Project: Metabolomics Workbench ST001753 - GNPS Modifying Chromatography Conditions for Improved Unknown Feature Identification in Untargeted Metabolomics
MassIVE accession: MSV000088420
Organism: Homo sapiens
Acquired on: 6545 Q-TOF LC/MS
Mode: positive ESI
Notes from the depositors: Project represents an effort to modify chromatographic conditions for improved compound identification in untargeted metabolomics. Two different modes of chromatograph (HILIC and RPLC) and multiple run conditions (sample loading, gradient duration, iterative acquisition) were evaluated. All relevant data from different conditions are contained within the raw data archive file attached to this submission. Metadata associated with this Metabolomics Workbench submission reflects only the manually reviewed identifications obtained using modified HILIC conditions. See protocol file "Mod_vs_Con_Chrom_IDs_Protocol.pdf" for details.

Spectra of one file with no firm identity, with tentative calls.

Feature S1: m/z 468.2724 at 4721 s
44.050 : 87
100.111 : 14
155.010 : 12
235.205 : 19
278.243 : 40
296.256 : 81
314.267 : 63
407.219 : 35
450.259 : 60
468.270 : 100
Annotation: Losses from the precursor: H2O to 450.259. Small ions: 44.050 C2H6N+. Formula candidates: C26H39NNaO5+ 0.14. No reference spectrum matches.

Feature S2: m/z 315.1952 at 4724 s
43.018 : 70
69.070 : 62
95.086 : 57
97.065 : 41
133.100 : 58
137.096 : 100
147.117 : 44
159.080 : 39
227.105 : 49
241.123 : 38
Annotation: Tentatively 4-Oxoretinoic acid, CC(C=CC1=C(C)C(=O)CCC1(C)C)=CC=CC(C)=CC(=O)O (C20H26O3, [M+H]+).
Chance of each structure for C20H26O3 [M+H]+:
  0.58 4-Oxoretinoic acid, CC(C=CC1=C(C)C(=O)CCC1(C)C)=CC=CC(C)=CC(=O)O
  0.42 something else
Annotated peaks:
  159.080 C11H11O+
  147.117 C11H15+
  137.096 C9H13O+
  133.100 C10H13+
  97.065 C6H9O+
  95.086 C7H11+
  69.070 C5H9+
  43.018 C2H3O+

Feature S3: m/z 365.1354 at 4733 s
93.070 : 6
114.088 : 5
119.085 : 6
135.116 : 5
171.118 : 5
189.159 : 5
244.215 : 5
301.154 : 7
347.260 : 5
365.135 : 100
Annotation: Ion formula probably C20H22NaO5+.

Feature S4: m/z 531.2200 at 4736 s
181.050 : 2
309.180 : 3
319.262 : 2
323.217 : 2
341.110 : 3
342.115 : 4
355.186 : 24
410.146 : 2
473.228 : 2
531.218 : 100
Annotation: Ion formula probably C26H36NaO10+.
Annotated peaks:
  531.218 precursor
  355.186 C20H28NaO4+
  181.050 C9H9O4+

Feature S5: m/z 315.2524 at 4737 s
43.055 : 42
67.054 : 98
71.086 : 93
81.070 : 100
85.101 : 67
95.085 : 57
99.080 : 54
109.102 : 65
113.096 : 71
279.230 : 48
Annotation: C18H35O4+; most likely C18H34O4 as [M+H]+. No structure assigned. Likely class: Fatty Acyls.
Annotated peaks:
  279.230 C18H31O2+ loss of 2 H2O
  113.096 C7H13O+
  109.102 C8H13+
  99.080 C6H11O+
  95.085 C7H11+
  85.101 C6H13+
  81.070 C6H9+
  71.086 C5H11+
  67.054 C5H7+
  43.055 C3H7+

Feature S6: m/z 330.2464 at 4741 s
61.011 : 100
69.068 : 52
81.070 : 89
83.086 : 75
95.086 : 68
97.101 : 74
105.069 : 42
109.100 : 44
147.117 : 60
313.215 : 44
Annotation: Formula candidates: C18H36NO2S+ 0.86. If right, neutral C18H35NO2S, [M+H]+. Assuming C18H36NO2S+: assigned ions: 147.117 C11H15+, 109.100 C8H13+, 105.069 C8H9+, 97.101 C7H13+, 95.086 C7H11+, 83.086 C6H11+, 81.070 C6H9+, 61.011 C2H5S+. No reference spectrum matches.

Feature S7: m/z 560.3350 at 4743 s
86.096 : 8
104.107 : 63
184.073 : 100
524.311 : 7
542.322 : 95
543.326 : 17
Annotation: Probably LPC 20:4;O, C28H50NO8P, as [M+H]+.
Annotated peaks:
  542.322 C28H49NO7P+ loss of H2O
  524.311 C28H47NO6P+ loss of 2 H2O
  184.073 C5H15NO4P+
  104.107 C5H14NO+
  86.096 C5H12N+

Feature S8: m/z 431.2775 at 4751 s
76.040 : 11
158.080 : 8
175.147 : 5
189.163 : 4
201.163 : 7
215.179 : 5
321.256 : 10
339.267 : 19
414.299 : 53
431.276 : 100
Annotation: Small ions: 76.040 C2H6NO2+. No formula scored well. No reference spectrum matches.

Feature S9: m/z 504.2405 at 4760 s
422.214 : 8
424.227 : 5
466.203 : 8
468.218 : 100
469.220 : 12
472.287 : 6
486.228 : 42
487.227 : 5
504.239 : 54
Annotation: Losses from the precursor: H2O to 486.228, 2 H2O to 468.218. No formula scored well. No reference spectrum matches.

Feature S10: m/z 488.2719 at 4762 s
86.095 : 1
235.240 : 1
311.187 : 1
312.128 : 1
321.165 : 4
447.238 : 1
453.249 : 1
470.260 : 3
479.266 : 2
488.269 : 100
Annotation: Losses from the precursor: H2O to 470.260. No formula scored well. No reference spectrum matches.

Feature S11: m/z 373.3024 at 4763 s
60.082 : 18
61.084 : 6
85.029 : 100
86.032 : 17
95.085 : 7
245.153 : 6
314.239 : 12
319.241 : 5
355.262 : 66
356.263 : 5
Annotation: Small ions: 95.085 C7H11+, 85.029 C4H5O2+. Commonly read as 85.029 (the acylcarnitine marker), though other structures fit. No formula scored well. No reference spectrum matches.

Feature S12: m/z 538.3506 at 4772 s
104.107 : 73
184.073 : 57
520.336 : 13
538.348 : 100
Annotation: Probably LPC 18:1;O, C26H52NO8P, as [M+H]+.
Annotated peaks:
  538.348 precursor
  520.336 C26H51NO7P+ loss of H2O
  184.073 C5H15NO4P+
  104.107 C5H14NO+

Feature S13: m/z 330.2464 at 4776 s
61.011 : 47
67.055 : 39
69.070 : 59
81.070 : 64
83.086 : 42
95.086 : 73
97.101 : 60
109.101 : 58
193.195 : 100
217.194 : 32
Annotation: Formula candidates: C18H36NO2S+ 0.57. If right, neutral C18H35NO2S, [M+H]+. Assuming C18H36NO2S+: main product ions: 217.194 C16H25+, 193.195 C14H25+, 109.101 C8H13+, 97.101 C7H13+, 95.086 C7H11+, 83.086 C6H11+, 81.070 C6H9+, 69.070 C5H9+, 67.055 C5H7+, 61.011 C2H5S+. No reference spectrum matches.

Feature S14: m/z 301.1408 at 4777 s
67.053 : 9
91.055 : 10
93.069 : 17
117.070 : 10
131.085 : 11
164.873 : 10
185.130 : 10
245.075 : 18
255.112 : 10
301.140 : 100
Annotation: The ion is C16H22NaO4+.
Annotated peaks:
  301.140 precursor
  131.085 C10H11+
  117.070 C9H9+
  93.069 C7H9+
  91.055 C7H7+

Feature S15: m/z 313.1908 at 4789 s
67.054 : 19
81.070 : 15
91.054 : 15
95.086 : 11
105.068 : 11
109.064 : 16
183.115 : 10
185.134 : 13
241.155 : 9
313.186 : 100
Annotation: Small ions: 95.086 C7H11+, 91.054 C7H7+, 81.070 C6H9+, 67.054 C5H7+. Commonly read as 91.054 (benzyl or tropylium), though other structures fit. Formula candidates: C19H25N2O2+ 0.36. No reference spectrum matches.
